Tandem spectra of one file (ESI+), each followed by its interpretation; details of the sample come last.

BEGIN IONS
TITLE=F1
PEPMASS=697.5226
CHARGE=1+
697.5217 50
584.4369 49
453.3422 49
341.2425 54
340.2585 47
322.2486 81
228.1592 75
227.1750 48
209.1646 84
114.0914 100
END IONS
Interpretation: No annotation. It comes off at 122 s.

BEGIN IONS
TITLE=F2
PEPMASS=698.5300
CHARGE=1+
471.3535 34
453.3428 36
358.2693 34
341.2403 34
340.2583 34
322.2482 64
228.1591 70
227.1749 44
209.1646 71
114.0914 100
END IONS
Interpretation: [M+H]+ of C36H68N6O7; best candidate, uncertain: NCCCCCC(=O)NCCCCCC(=O)NCCCCCC(=O)NCCCCCC(=O)NCCCCCC(=O)NCCCCCC(=O)O. The selected precursor is its M+1 isotope peak. Confidence 0.61. It comes off at 122 s.

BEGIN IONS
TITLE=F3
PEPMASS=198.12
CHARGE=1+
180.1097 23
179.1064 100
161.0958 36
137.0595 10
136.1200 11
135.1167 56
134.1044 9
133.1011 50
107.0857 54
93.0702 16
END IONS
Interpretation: Likely Loliolide, CC1(C)CC(O)CC2(C)OC(=O)C=C12 (C11H16O3, [M+H]+). The selected precursor is its M+1 isotope peak. Confidence 0.79. It comes off at 123 s.

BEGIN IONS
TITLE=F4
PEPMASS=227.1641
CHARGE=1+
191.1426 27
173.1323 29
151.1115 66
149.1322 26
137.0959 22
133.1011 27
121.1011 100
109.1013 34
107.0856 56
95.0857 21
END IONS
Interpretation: Not annotated. It comes off at 125 s.

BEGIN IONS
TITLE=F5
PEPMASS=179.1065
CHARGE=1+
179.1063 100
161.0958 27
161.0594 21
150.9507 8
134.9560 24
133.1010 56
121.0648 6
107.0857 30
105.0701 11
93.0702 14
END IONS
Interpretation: Unassigned. It comes off at 126 s.

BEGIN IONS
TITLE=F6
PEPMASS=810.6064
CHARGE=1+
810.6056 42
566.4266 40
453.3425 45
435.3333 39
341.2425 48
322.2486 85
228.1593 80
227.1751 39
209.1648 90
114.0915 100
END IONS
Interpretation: Unassigned. It comes off at 127 s.

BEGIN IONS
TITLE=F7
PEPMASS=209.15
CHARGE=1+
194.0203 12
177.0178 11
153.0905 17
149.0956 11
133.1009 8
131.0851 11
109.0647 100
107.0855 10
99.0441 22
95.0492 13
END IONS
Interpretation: No confident match or formula. It comes off at 128 s.

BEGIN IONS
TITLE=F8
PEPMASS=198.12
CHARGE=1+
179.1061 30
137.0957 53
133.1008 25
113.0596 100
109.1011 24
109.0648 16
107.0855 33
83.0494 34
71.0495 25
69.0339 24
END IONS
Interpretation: Ion C11H17O3+, likely [M+H]+ of C11H16O3; structure open. The selected precursor is its M+1 isotope peak. Confidence 0.70. It comes off at 131 s.

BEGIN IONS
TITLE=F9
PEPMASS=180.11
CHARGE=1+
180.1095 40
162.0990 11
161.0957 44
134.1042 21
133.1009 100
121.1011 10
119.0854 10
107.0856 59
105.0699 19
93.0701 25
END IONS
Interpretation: Ion C11H15O2+, likely [M+H]+ of C11H14O2; structure open. The selected precursor is its M+1 isotope peak. Confidence 0.72. It comes off at 134 s.

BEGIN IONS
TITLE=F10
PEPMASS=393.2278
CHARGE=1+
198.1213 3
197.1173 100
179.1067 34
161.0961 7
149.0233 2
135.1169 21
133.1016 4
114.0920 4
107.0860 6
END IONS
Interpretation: The ion at 197.1173 would be the monomer if this is a proton-bound dimer. It comes off at 135 s.

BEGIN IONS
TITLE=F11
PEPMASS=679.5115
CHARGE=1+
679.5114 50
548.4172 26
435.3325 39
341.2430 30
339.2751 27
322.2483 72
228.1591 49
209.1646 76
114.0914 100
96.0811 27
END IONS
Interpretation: No confident match or formula. It comes off at 136 s.

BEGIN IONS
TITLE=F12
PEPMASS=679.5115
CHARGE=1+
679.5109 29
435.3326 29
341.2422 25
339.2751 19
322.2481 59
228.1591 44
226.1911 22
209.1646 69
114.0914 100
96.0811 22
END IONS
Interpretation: Not annotated. It comes off at 136 s.

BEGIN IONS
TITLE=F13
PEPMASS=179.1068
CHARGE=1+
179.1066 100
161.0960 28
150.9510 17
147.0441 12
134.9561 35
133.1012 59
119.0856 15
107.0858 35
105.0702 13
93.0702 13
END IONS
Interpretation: Unknown. It comes off at 138 s.

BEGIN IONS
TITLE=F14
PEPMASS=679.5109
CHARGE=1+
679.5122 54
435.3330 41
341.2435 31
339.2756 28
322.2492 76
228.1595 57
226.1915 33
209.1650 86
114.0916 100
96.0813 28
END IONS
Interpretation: Low-mass fragments fit 96.0813 C6H10N+. It comes off at 139 s.

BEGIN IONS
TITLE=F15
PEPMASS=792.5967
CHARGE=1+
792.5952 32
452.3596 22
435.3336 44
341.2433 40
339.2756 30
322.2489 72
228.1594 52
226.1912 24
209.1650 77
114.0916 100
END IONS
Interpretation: No confident match or formula. It comes off at 146 s.

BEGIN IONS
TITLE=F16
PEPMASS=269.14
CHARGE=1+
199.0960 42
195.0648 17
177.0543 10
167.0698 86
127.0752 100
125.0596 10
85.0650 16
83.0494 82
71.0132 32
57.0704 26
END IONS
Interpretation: Low-mass fragments fit 71.0132 C3H3O2+, 57.0704 C4H9+. It comes off at 148 s.

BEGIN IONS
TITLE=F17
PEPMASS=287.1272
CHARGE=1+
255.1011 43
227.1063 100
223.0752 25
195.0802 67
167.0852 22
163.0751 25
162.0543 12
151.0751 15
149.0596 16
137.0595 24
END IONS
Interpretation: No confident match or formula. It comes off at 160 s.

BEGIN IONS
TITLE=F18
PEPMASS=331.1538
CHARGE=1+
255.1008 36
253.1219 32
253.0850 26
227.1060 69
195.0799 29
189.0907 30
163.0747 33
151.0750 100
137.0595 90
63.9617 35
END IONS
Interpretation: Not annotated. It comes off at 161 s.

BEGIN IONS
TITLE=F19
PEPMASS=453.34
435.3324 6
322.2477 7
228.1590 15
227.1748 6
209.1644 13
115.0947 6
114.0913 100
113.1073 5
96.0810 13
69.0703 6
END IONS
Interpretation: Low-mass fragments fit 69.0703 C5H9+. It comes off at 161 s.

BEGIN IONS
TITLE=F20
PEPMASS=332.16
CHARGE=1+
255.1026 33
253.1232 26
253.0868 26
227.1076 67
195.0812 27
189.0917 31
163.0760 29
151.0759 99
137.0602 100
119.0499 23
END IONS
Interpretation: Best ion formula, uncertain: C19H23O5+. The selected precursor is its M+1 isotope peak. Confidence 0.74. It comes off at 161 s.

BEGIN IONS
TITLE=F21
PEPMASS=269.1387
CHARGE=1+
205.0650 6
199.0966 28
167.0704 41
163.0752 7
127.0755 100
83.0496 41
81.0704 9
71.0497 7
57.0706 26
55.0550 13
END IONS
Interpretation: Low-mass fragments fit 81.0704 C6H9+, 57.0706 C4H9+, 55.0550 C4H7+. It comes off at 163 s.

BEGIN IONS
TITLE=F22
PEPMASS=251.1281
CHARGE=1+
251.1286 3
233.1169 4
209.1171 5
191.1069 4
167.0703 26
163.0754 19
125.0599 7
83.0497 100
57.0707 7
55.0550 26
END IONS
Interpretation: Low-mass fragments fit 57.0707 C4H9+, 55.0550 C4H7+. It comes off at 163 s.

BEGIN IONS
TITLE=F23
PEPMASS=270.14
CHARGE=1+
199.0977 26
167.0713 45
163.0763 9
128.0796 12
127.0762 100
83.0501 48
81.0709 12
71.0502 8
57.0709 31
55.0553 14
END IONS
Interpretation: Low-mass fragments fit 81.0709 C6H9+, 57.0709 C4H9+, 55.0553 C4H7+. It comes off at 163 s.

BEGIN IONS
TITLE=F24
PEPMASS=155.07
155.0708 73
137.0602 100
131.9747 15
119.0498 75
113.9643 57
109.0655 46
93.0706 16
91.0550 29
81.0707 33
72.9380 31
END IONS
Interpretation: Low-mass fragments fit 93.0706 C7H9+, 91.0550 C7H7+, 81.0707 C6H9+. Commonly read as 91.0550 (benzyl or tropylium), though other structures fit. It comes off at 164 s.

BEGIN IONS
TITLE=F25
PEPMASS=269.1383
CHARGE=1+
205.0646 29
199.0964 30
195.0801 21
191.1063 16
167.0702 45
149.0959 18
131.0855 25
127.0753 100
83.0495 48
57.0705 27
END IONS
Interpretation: Low-mass fragments fit 57.0705 C4H9+. It comes off at 166 s.

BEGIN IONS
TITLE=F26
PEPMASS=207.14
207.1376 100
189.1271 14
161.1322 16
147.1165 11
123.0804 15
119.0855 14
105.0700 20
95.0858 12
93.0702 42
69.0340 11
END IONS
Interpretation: Unknown. It comes off at 166 s.

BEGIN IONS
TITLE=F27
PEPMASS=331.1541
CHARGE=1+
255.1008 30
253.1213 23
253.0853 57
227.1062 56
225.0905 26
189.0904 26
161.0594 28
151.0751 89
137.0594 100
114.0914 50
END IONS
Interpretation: Unknown. It comes off at 167 s.

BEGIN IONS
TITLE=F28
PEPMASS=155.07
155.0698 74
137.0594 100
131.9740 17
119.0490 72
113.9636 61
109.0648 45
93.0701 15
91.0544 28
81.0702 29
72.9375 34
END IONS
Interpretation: Not annotated. It comes off at 168 s.

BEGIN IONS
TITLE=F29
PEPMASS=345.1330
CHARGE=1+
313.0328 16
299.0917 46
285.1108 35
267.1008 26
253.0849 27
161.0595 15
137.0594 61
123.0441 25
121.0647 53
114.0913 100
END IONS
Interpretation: Not annotated. It comes off at 168 s.

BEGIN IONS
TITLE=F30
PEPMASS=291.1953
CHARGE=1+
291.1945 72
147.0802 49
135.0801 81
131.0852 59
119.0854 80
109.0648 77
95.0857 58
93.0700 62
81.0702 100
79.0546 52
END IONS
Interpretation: No annotation. It comes off at 169 s.

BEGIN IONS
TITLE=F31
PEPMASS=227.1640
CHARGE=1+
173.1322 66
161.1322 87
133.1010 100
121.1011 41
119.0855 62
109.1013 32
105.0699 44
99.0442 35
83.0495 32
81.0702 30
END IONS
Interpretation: Unassigned. It comes off at 169 s.

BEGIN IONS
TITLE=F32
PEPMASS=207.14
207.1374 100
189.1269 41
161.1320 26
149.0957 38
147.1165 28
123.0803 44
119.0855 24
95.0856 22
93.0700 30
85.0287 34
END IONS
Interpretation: No confident match or formula. It comes off at 170 s.

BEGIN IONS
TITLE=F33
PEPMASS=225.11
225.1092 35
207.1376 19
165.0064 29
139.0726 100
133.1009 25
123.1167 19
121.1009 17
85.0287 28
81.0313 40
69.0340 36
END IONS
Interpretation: Not annotated. It comes off at 170 s.

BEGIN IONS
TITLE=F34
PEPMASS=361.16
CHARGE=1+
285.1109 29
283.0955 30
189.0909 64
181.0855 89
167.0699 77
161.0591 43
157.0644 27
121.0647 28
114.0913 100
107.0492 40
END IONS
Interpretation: The ion at 181.0855 would be the monomer if this is a proton-bound dimer. It comes off at 170 s.

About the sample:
Sample origin: Euphorbiaceae
Instrument: Q-Exactive Plus
Preparation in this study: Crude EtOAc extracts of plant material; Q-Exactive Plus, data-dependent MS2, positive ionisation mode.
Extract: ethyl acetate
Setting: New Caledonia
Material: plant crude extract
Method: Q-Exactive Plus, ddMS2, positive mode
Title: New Caledonian Euphorbiaceae part1
